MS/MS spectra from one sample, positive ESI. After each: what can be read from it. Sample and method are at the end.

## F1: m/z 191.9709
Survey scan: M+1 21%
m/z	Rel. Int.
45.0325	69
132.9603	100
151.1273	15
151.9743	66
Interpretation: Likely inorganic or metal-containing ion. This scan alone may not settle the call. (p = 0.78). RT = 22.3 min Energy setting: 20.

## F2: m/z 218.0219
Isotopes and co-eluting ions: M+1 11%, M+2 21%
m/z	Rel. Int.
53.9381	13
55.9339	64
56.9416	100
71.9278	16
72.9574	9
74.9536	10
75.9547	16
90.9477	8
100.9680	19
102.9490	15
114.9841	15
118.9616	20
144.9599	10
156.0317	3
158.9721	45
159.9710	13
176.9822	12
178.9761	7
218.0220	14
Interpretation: Likely inorganic or metal-containing ion. (p = 0.65). RT = 22.3 min Energy setting: 20.

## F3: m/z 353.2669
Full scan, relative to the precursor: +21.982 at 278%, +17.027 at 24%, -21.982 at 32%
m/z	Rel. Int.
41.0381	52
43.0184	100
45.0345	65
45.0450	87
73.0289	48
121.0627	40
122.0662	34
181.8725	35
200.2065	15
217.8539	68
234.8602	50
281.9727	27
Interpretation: Best ion formula, uncertain: C21H37O4+. Much of the strong signal is not assigned to this ion. RT = 22.3 min Energy setting: 20.

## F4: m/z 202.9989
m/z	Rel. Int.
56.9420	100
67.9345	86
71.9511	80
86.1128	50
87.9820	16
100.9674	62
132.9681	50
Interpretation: Likely inorganic or metal-containing ion. (p = 0.65). RT = 22.3 min Energy setting: 20.

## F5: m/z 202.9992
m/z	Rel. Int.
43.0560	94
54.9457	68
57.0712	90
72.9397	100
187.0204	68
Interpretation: Likely inorganic or metal-containing ion. This scan alone may not settle the call. (p = 0.78). RT = 22.3 min Energy setting: 20.

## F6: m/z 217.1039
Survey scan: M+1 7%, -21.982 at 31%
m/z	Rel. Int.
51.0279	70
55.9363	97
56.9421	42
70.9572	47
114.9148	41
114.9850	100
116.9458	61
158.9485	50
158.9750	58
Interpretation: Likely inorganic or metal-containing ion. This scan alone may not settle the call. (p = 0.78). RT = 22.3 min Energy setting: 20.

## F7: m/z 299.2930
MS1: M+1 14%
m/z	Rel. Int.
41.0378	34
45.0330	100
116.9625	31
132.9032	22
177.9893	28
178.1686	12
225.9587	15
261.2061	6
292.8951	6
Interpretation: Best ion formula, uncertain: C19H39O2+. (p = 0.82). RT = 22.3 min Energy setting: 20.
Candidates for C19H38O2 [M+H]+, with the chance of each: FA 19:0, CCCCCCCCCCCCCCCCCCC(=O)O: 28%; Methyl stearate, CCCCCCCCCCCCCCCCCC(=O)OC: 6%; Isopropyl palmitate, CCCCCCCCCCCCCCCC(=O)OC(C)C: 6%; something else: 60%
Peaks: 45.0330 C2H5O+; 41.0378 C3H5+

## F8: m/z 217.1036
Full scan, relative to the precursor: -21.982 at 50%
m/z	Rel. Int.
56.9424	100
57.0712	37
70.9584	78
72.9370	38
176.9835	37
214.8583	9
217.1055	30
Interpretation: Likely inorganic or metal-containing ion. This scan alone may not settle the call. (p = 0.78). RT = 22.3 min Energy setting: 20.

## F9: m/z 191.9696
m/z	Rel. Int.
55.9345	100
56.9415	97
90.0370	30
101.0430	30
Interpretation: Likely inorganic or metal-containing ion. (p = 0.65). RT = 22.3 min Energy setting: 20.

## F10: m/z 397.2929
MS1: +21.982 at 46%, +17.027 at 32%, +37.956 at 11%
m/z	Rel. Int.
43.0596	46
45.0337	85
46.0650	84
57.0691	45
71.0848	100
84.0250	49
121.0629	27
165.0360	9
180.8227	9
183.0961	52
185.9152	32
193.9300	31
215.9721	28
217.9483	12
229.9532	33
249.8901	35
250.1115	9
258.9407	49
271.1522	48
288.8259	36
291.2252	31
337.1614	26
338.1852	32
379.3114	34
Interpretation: Low-mass fragments fit 71.0848 C5H11+, 57.0691 C4H9+, 46.0650 C2H8N+, 45.0337 C2H5O+. RT = 22.3 min Energy setting: 20.

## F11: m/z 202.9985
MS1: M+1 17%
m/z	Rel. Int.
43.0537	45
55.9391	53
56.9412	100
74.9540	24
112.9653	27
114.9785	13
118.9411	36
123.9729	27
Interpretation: Likely inorganic or metal-containing ion. (p = 0.80). RT = 22.3 min Energy setting: 20.

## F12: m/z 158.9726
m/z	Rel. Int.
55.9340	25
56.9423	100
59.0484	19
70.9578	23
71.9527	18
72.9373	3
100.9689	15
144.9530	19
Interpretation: Probably not a sample metabolite as such: iron adduct ion, FeC4H7O3+. This scan alone may not settle the call. (p = 0.90). RT = 22.3 min Energy setting: 20.

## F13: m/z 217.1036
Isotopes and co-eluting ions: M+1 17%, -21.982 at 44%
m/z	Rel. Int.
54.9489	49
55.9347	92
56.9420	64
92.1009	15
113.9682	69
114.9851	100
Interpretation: Likely inorganic or metal-containing ion. This scan alone may not settle the call. (p = 0.78). RT = 22.3 min Energy setting: 20.

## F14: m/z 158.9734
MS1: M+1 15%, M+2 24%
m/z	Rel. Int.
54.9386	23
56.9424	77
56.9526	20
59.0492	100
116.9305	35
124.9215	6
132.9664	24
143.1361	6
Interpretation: Likely inorganic or metal-containing ion. (p = 0.65). RT = 22.4 min Energy setting: 20.

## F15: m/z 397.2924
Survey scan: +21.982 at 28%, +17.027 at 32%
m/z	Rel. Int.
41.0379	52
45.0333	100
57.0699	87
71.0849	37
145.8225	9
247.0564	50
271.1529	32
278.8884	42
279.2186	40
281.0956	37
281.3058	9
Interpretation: Best ion formula, uncertain: C23H41O5+. (p = 0.57). RT = 22.3 min Energy setting: 20.
Peaks: 271.1529 C14H23O5+ (loss of C9H18); 71.0849 C5H11+; 57.0699 C4H9+; 45.0333 C2H5O+; 41.0379 C3H5+

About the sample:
Organism: Homo sapiens
Acquired on: Bruker TIMS tof MS
Study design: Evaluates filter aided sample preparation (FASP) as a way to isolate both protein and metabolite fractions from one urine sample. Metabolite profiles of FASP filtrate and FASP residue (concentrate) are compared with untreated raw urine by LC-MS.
Material: urine
Extract: FASP residue (concentrate)
This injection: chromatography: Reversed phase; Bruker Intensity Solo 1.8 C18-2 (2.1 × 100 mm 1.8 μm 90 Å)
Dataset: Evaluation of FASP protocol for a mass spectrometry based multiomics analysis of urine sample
